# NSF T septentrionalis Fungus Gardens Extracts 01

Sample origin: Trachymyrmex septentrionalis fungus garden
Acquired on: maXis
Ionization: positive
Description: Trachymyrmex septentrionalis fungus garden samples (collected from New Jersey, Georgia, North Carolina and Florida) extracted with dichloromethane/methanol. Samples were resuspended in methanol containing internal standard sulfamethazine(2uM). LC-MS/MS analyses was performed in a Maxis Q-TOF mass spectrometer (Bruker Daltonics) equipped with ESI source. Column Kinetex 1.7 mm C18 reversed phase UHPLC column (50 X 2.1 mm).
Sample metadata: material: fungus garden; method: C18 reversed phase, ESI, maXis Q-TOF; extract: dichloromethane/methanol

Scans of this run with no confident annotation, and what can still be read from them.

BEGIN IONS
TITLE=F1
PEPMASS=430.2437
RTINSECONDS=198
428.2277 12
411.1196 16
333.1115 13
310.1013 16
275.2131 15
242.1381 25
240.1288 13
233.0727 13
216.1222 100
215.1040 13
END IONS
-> Ion formula probably C21H36NO8+. This scan alone may not settle the call. Much of the strong signal is not assigned to this ion.

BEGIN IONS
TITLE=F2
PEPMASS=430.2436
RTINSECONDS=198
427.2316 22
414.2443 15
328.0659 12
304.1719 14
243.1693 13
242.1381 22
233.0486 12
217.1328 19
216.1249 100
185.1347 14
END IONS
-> Ion formula probably C21H36NO8+. This scan alone may not settle the call.

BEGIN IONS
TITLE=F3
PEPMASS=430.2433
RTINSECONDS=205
428.2379 10
411.1544 8
274.9216 8
252.0879 7
242.1397 15
217.1258 10
216.1221 100 C10H18NO4+
209.1221 9
191.0040 8
173.0737 7
END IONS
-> Ion formula probably C21H36NO8+. (p = 0.59)

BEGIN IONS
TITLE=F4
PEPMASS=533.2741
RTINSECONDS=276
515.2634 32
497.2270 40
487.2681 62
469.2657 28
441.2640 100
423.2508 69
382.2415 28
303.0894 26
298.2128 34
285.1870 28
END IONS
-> Neutral losses: H2O to 515.2634, CH2O2 to 487.2681. Formula candidates: C28H36F3N4O3+ (score 0.11, explains 91%).

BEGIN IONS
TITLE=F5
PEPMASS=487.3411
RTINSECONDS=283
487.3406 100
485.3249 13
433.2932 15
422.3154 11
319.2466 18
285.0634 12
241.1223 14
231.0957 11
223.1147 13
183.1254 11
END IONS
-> Composition C30H47O5+; not identified further.

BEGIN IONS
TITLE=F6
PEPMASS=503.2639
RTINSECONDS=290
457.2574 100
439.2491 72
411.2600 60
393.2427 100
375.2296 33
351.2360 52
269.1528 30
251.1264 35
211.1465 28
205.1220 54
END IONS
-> Composition C28H39O8+; not identified further. This scan alone may not settle the call.

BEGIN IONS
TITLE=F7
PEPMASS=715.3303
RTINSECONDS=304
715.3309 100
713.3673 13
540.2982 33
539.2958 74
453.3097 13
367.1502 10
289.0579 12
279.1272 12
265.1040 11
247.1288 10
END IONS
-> Ion formula probably C36H52NaO13+. This scan alone may not settle the call.

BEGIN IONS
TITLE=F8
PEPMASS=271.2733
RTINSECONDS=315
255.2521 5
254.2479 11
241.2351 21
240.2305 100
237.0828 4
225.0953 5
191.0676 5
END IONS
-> Ion formula probably C16H35N2O+. This scan alone may not settle the call.
